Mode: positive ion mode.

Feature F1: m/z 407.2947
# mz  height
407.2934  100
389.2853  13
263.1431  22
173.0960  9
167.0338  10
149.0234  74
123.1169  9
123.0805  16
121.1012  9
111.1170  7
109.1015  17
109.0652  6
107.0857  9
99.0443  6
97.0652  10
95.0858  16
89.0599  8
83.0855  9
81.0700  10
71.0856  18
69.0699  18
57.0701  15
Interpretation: Fragments with one fitting formula: 123.1169 C9H15+, 111.1170 C8H15+, 109.1015 C8H13+, 109.0652 C7H9O+, 107.0857 C8H11+, 99.0443 C5H7O2+, 97.0652 C6H9O+, 95.0858 C7H11+, 89.0599 C4H9O2+, 83.0855 C6H11+, 81.0700 C6H9+, 71.0856 C5H11+, 69.0699 C5H9+, 57.0701 C4H9+. Candidate ion formulas, none certain: C20H43N2O4S+ 0.14. Elutes at 10.6 min.

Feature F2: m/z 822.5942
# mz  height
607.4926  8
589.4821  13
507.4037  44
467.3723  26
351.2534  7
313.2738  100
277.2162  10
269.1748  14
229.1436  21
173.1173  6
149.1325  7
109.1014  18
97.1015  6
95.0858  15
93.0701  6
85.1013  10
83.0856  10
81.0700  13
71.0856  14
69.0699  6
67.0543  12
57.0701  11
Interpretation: Ion C43H84NO13+, likely [M+NH4]+ of C43H80O13; structure open. Elutes at 10.7 min.
Assigned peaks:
- 467.3723: C28H51O5+
- 351.2534: C21H35O4+
- 313.2738: C19H37O3+
- 277.2162: C18H29O2+
- 269.1748: C15H25O4+
- 229.1436: C12H21O4+
- 173.1173: C9H17O3+
- 149.1325: C11H17+
- 109.1014: C8H13+
- 97.1015: C7H13+
- 95.0858: C7H11+
- 93.0701: C7H9+
- 85.1013: C6H13+
- 83.0856: C6H11+
- 81.0700: C6H9+
- 71.0856: C5H11+
- 69.0699: C5H9+
- 67.0543: C5H7+
- 57.0701: C4H9+

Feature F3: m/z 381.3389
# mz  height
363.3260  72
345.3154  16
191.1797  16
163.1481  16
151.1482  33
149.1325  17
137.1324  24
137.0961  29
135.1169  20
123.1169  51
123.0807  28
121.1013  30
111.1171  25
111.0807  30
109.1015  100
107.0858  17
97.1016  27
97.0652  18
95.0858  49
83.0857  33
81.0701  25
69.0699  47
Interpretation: Fragments with one fitting formula: 163.1481 C12H19+, 151.1482 C11H19+, 149.1325 C11H17+, 137.1324 C10H17+, 135.1169 C10H15+, 123.1169 C9H15+, 111.1171 C8H15+, 111.0807 C7H11O+, 109.1015 C8H13+, 107.0858 C8H11+, 97.1016 C7H13+, 97.0652 C6H9O+, 95.0858 C7H11+, 83.0857 C6H11+, 81.0701 C6H9+, 69.0699 C5H9+. Elutes at 10.7 min.

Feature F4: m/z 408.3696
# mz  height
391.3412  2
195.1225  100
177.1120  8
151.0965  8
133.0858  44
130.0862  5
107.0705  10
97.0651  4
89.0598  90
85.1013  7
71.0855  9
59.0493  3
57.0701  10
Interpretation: Tentatively 2-[2-[2-(2-tetradecoxyethoxy)ethoxy]ethoxy]ethanol, CCCCCCCCCCCCCCOCCOCCOCCOCCO or a related isomer (C22H46O5, [M+NH4]+). Elutes at 10.8 min.
Candidates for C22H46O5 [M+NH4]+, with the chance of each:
- 2-[2-[2-(2-tetradecoxyethoxy)ethoxy]ethoxy]ethanol, CCCCCCCCCCCCCCOCCOCCOCCOCCO (63%)
- none of these (37%)
Assigned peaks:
- 195.1225: C8H19O5+
- 151.0965: C6H15O4+
- 107.0705: C4H11O3+
- 85.1013: C6H13+
- 71.0855: C5H11+
- 57.0701: C4H9+

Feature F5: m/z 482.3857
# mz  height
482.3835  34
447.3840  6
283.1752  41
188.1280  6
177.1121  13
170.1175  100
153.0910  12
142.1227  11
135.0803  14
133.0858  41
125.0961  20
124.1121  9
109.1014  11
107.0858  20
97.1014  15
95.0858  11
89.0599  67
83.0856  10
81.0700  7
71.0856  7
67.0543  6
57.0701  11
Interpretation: Best ion formula, uncertain: C28H52NO5+. Another ion of the same compound would help confirm this. Elutes at 10.9 min.
Assigned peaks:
- 482.3835: precursor
- 188.1280: C9H18NO3+
- 170.1175: C9H16NO2+
- 153.0910: C9H13O2+
- 142.1227: C8H16NO+
- 135.0803: C9H11O+
- 124.1121: C8H14N+
- 109.1014: C8H13+
- 107.0858: C8H11+
- 97.1014: C7H13+
- 95.0858: C7H11+
- 83.0856: C6H11+
- 81.0700: C6H9+
- 71.0856: C5H11+
- 67.0543: C5H7+
- 57.0701: C4H9+

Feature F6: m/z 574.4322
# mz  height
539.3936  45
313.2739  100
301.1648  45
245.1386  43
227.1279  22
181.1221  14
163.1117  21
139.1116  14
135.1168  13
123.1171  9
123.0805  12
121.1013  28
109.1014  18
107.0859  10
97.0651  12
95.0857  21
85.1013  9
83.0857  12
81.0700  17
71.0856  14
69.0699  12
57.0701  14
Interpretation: Best ion formula, uncertain: C31H60NO8+. Elutes at 11.0 min.
Assigned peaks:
- 539.3936: C31H55O7+ loss of H2O + NH3
- 313.2739: C19H37O3+
- 301.1648: C15H25O6+
- 245.1386: C12H21O5+
- 227.1279: C12H19O4+
- 181.1221: C11H17O2+
- 163.1117: C11H15O+
- 139.1116: C9H15O+
- 135.1168: C10H15+
- 123.1171: C9H15+
- 109.1014: C8H13+
- 107.0859: C8H11+
- 97.0651: C6H9O+
- 95.0857: C7H11+
- 85.1013: C6H13+
- 83.0857: C6H11+
- 81.0700: C6H9+
- 71.0856: C5H11+
- 69.0699: C5H9+
- 57.0701: C4H9+

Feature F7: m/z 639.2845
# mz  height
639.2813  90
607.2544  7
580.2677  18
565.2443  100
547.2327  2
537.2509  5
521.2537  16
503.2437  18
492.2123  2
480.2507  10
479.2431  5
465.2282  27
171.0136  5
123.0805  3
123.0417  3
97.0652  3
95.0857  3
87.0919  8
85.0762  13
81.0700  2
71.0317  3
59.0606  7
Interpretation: Fragments with one fitting formula: 87.0919 C4H11N2+, 85.0762 C4H9N2+, 59.0606 C2H7N2+. Elutes at 11.0 min.

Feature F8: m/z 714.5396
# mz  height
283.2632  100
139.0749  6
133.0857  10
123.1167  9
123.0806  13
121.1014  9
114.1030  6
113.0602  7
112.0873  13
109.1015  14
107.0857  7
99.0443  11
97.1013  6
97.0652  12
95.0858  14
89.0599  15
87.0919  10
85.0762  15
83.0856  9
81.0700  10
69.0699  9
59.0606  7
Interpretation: Fragments with one fitting formula: 123.1167 C9H15+, 114.1030 C5H12N3+, 113.0602 C6H9O2+, 112.0873 C5H10N3+, 109.1015 C8H13+, 107.0857 C8H11+, 99.0443 C5H7O2+, 97.1013 C7H13+, 97.0652 C6H9O+, 95.0858 C7H11+, 89.0599 C4H9O2+, 87.0919 C4H11N2+, 85.0762 C4H9N2+, 83.0856 C6H11+, 81.0700 C6H9+, 69.0699 C5H9+, 59.0606 C2H7N2+. Elutes at 11.0 min.

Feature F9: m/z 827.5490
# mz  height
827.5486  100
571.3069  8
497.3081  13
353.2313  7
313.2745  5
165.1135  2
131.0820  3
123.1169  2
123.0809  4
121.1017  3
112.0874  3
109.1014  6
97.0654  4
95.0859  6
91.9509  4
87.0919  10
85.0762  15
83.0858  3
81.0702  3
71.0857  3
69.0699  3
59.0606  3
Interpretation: Fragments with one fitting formula: 165.1135 C8H13N4+, 131.0820 C5H11N2O2+, 123.1169 C9H15+, 112.0874 C5H10N3+, 109.1014 C8H13+, 97.0654 C6H9O+, 95.0859 C7H11+, 87.0919 C4H11N2+, 85.0762 C4H9N2+, 83.0858 C6H11+, 81.0702 C6H9+, 71.0857 C5H11+, 69.0699 C5H9+, 59.0606 C2H7N2+. Elutes at 11.0 min.

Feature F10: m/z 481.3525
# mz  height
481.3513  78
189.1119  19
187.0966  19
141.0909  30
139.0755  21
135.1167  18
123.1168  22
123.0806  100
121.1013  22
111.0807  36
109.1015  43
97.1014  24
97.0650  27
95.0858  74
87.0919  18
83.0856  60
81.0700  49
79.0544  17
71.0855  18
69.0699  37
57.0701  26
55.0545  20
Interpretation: Best ion formula, uncertain: C28H49O6+. Elutes at 11.0 min.
Assigned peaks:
- 481.3513: precursor
- 189.1119: C9H17O4+
- 187.0966: C9H15O4+
- 141.0909: C8H13O2+
- 139.0755: C8H11O2+
- 135.1167: C10H15+
- 123.1168: C9H15+
- 111.0807: C7H11O+
- 109.1015: C8H13+
- 97.1014: C7H13+
- 97.0650: C6H9O+
- 95.0858: C7H11+
- 83.0856: C6H11+
- 81.0700: C6H9+
- 79.0544: C6H7+
- 71.0855: C5H11+
- 69.0699: C5H9+
- 57.0701: C4H9+
- 55.0545: C4H7+

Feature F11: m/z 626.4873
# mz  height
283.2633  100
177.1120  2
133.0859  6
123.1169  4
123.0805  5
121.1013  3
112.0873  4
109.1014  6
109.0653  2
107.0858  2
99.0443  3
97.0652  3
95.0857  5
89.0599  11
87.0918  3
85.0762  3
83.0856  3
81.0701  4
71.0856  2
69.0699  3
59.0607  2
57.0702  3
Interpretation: Tentatively CCCCCCCCCCCCCCCC(=O)OCCOCCOCCOCCOCCOCCOCCOCCO or a related isomer (C32H64O10, [M+NH4]+). Elutes at 11.1 min.
Candidates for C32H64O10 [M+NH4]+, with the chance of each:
- CCCCCCCCCCCCCCCC(=O)OCCOCCOCCOCCOCCOCCOCCOCCO (50%)
- none of these (50%)
Assigned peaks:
- 283.2633: C18H35O2+
- 133.0859: C6H13O3+
- 109.1014: C8H13+
- 95.0857: C7H11+
- 89.0599: C4H9O2+
- 81.0701: C6H9+

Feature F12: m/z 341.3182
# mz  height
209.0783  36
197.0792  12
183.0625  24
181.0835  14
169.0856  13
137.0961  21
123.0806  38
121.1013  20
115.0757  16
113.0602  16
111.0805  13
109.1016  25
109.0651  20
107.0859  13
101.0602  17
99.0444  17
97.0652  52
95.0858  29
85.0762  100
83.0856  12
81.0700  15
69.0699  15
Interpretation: Fragments with one fitting formula: 115.0757 C6H11O2+, 113.0602 C6H9O2+, 111.0805 C7H11O+, 109.1016 C8H13+, 109.0651 C7H9O+, 107.0859 C8H11+, 101.0602 C5H9O2+, 99.0444 C5H7O2+, 97.0652 C6H9O+, 95.0858 C7H11+, 85.0762 C4H9N2+, 83.0856 C6H11+, 81.0700 C6H9+, 69.0699 C5H9+. Candidate ion formulas, none certain: C20H41N2O2+ 0.13. Elutes at 11.1 min.

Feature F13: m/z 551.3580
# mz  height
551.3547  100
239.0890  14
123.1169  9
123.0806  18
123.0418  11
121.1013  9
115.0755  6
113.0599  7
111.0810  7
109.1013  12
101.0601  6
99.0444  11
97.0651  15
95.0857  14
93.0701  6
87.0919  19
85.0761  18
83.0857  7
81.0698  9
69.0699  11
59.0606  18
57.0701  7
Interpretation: Ion C29H52NaO8+, likely [M+Na]+ of C29H52O8; structure open. Another ion of the same compound would help confirm this. Elutes at 11.1 min.
Assigned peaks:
- 551.3547: precursor
- 239.0890: C10H16NaO5+
- 123.1169: C9H15+
- 123.0418: C5H8NaO2+
- 115.0755: C6H11O2+
- 113.0599: C6H9O2+
- 111.0810: C7H11O+
- 109.1013: C8H13+
- 101.0601: C5H9O2+
- 99.0444: C5H7O2+
- 97.0651: C6H9O+
- 95.0857: C7H11+
- 93.0701: C7H9+
- 83.0857: C6H11+
- 81.0698: C6H9+
- 69.0699: C5H9+
- 57.0701: C4H9+

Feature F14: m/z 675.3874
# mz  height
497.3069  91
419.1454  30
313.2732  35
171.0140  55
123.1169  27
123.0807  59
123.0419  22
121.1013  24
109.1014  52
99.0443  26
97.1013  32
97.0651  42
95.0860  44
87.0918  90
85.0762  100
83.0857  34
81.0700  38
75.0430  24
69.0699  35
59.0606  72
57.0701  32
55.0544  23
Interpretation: Fragments with one fitting formula: 123.1169 C9H15+, 109.1014 C8H13+, 99.0443 C5H7O2+, 97.1013 C7H13+, 97.0651 C6H9O+, 95.0860 C7H11+, 87.0918 C4H11N2+, 85.0762 C4H9N2+, 83.0857 C6H11+, 81.0700 C6H9+, 69.0699 C5H9+, 59.0606 C2H7N2+, 57.0701 C4H9+, 55.0544 C4H7+. Candidate ion formulas, none certain: C36H55N2O10+ 0.10. Elutes at 11.2 min.

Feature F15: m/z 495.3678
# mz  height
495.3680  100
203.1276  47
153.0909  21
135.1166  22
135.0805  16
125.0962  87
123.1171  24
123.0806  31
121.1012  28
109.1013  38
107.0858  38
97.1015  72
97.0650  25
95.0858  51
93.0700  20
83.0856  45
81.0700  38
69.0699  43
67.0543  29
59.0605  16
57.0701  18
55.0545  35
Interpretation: Best ion formula, uncertain: C29H51O6+. Elutes at 11.2 min.
Assigned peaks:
- 495.3680: precursor
- 203.1276: C10H19O4+
- 153.0909: C9H13O2+
- 135.1166: C10H15+
- 135.0805: C9H11O+
- 123.1171: C9H15+
- 109.1013: C8H13+
- 107.0858: C8H11+
- 97.1015: C7H13+
- 97.0650: C6H9O+
- 95.0858: C7H11+
- 93.0700: C7H9+
- 83.0856: C6H11+
- 81.0700: C6H9+
- 69.0699: C5H9+
- 67.0543: C5H7+
- 57.0701: C4H9+
- 55.0545: C4H7+

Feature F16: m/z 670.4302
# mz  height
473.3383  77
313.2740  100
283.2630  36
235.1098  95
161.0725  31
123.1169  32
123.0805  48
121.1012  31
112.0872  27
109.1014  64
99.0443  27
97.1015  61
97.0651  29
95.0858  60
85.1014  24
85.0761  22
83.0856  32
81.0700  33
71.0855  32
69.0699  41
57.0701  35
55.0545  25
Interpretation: Candidate ion formulas, none certain: C32H65NO11P+ 0.83. If C32H65NO11P+: peaks explained: 473.3383 C26H50O5P+, 313.2740 C19H37O3+, 283.2630 C18H35O2+, 235.1098 C10H20O4P+, 123.1169 C9H15+, 109.1014 C8H13+, 99.0443 C5H7O2+, 97.1015 C7H13+, 97.0651 C6H9O+, 95.0858 C7H11+, 85.1014 C6H13+, 83.0856 C6H11+, 81.0700 C6H9+, 71.0855 C5H11+, 69.0699 C5H9+, 57.0701 C4H9+, 55.0545 C4H7+. Elutes at 11.2 min.

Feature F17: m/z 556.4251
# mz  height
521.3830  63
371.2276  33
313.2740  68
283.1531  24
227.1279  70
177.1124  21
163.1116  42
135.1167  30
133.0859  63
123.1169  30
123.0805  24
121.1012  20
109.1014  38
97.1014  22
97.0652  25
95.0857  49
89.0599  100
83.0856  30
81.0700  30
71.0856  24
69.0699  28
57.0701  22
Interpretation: Fragments with one fitting formula: 163.1116 C11H15O+, 135.1167 C10H15+, 133.0859 C6H13O3+, 123.1169 C9H15+, 109.1014 C8H13+, 97.1014 C7H13+, 97.0652 C6H9O+, 95.0857 C7H11+, 89.0599 C4H9O2+, 83.0856 C6H11+, 81.0700 C6H9+, 71.0856 C5H11+, 69.0699 C5H9+, 57.0701 C4H9+. Often a marker: 133.0859 (polyethylene glycol unit), 89.0599 (polyethylene glycol unit); isomers are possible. Elutes at 11.3 min.

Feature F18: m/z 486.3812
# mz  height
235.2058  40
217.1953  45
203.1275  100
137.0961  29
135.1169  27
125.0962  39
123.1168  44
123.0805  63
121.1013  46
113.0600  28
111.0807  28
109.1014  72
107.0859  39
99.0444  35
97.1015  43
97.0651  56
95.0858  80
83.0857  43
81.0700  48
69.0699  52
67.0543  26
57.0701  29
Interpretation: Ion C27H52NO6+, likely [M+NH4]+ of C27H48O6; structure open. Elutes at 11.3 min.
Assigned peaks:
- 235.2058: C16H27O+
- 217.1953: C16H25+
- 203.1275: C10H19O4+
- 135.1169: C10H15+
- 123.1168: C9H15+
- 113.0600: C6H9O2+
- 111.0807: C7H11O+
- 109.1014: C8H13+
- 107.0859: C8H11+
- 99.0444: C5H7O2+
- 97.1015: C7H13+
- 97.0651: C6H9O+
- 95.0858: C7H11+
- 83.0857: C6H11+
- 81.0700: C6H9+
- 69.0699: C5H9+
- 67.0543: C5H7+
- 57.0701: C4H9+

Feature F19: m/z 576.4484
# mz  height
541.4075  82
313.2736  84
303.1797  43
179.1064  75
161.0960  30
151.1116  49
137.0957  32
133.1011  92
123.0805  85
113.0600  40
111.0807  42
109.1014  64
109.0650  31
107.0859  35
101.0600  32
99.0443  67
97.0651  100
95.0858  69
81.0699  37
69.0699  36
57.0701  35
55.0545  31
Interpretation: Candidate ion formulas, none certain: C31H62NO8+ 0.83. If C31H62NO8+: assigned ions: 313.2736 C19H37O3+, 303.1797 C15H27O6+, 179.1064 C11H15O2+, 161.0960 C11H13O+, 151.1116 C10H15O+, 133.1011 C10H13+, 113.0600 C6H9O2+, 111.0807 C7H11O+, 109.1014 C8H13+, 109.0650 C7H9O+, 107.0859 C8H11+, 101.0600 C5H9O2+, 99.0443 C5H7O2+, 97.0651 C6H9O+, 95.0858 C7H11+, 81.0699 C6H9+, 69.0699 C5H9+, 57.0701 C4H9+, 55.0545 C4H7+. Elutes at 11.3 min.

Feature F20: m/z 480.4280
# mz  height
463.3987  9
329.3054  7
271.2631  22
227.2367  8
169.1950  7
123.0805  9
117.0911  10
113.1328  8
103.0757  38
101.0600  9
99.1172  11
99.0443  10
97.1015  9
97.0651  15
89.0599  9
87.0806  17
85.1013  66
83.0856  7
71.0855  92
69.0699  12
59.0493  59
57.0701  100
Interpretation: Best ion formula, uncertain: C26H58NO6+. Elutes at 11.3 min.
Assigned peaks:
- 463.3987: C26H55O6+ loss of NH3
- 227.2367: C15H31O+
- 169.1950: C12H25+
- 117.0911: C6H13O2+
- 113.1328: C8H17+
- 103.0757: C5H11O2+
- 101.0600: C5H9O2+
- 99.1172: C7H15+
- 99.0443: C5H7O2+
- 97.1015: C7H13+
- 97.0651: C6H9O+
- 87.0806: C5H11O+
- 85.1013: C6H13+
- 83.0856: C6H11+
- 71.0855: C5H11+
- 69.0699: C5H9+
- 59.0493: C3H7O+
- 57.0701: C4H9+

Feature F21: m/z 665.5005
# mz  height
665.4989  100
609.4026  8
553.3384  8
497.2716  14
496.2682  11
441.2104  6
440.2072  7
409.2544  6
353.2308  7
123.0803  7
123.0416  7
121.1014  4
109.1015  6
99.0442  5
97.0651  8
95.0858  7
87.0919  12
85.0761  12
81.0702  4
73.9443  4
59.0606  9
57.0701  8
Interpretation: Best ion formula, uncertain: C37H70NaO8+. Another ion of the same compound would help confirm this. Elutes at 11.4 min.

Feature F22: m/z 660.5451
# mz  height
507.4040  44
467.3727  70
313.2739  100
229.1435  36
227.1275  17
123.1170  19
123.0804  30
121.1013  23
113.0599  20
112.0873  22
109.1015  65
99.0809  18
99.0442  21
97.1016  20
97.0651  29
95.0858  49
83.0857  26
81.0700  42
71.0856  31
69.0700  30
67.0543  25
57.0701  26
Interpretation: Best ion formula, uncertain: C37H74NO8+. Elutes at 11.4 min.
Assigned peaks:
- 313.2739: C19H37O3+
- 229.1435: C12H21O4+
- 227.1275: C12H19O4+
- 123.1170: C9H15+
- 113.0599: C6H9O2+
- 109.1015: C8H13+
- 99.0809: C6H11O+
- 99.0442: C5H7O2+
- 97.1016: C7H13+
- 97.0651: C6H9O+
- 95.0858: C7H11+
- 83.0857: C6H11+
- 81.0700: C6H9+
- 71.0856: C5H11+
- 69.0700: C5H9+
- 67.0543: C5H7+
- 57.0701: C4H9+

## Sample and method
Listed for the study as a whole: environmental samples, Synechococcus
Mass spectrometer: Q Exactive
Run details: method: positive mode, Q Exactive, MS2 DDA; material: Synechococcus algae extract only
Project: DOM LCMS Interlab Ring Trial - Lab 2
